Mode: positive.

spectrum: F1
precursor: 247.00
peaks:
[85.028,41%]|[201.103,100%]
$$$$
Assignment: Likely inorganic or metal-containing ion. A better scan would help confirm this. Confidence 0.78. Observed at 303 s.

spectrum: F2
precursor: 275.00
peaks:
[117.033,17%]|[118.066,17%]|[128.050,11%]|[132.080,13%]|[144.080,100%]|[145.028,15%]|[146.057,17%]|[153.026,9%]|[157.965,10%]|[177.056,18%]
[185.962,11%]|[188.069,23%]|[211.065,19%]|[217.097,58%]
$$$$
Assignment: Likely inorganic or metal-containing ion. A better scan would help confirm this. Confidence 0.78. Observed at 303 s.

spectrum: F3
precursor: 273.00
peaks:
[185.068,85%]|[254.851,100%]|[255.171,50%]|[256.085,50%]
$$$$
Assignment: Likely inorganic or metal-containing ion. A better scan would help confirm this. Confidence 0.78. Observed at 303 s.

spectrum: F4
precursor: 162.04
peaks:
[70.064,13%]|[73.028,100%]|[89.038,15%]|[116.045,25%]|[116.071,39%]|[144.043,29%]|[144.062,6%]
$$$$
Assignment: Fragments with one fitting formula: 73.028 C3H5O2+. No formula scored well. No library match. Observed at 303 s.

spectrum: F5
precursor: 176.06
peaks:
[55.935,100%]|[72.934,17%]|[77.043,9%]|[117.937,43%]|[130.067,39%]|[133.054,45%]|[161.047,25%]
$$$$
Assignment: Likely inorganic or metal-containing ion. A better scan would help confirm this. Confidence 0.78. Observed at 303 s.

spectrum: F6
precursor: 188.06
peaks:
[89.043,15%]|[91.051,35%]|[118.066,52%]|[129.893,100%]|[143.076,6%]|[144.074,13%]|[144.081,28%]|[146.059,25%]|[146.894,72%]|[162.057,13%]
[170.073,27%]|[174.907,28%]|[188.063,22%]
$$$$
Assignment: Likely inorganic or metal-containing ion. A better scan would help confirm this. Confidence 0.78. Observed at 303 s.

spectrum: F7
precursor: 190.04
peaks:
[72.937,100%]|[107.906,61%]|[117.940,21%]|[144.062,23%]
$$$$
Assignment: Likely inorganic or metal-containing ion. A better scan would help confirm this. Confidence 0.78. Observed at 304 s.

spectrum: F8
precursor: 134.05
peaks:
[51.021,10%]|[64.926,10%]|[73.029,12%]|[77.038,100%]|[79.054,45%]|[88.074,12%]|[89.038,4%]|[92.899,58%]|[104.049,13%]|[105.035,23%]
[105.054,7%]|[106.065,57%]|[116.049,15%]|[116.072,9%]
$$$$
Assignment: Likely inorganic or metal-containing ion. A better scan would help confirm this. Confidence 0.78. Observed at 304 s.

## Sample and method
Organism: Mus musculus
Mass spectrometer: ABI Sciex 5600 TripleTOF
Genotype: Ahr heterozygous (Ahr+/-)
Material: serum
Treatment: none (chow diet)
Project: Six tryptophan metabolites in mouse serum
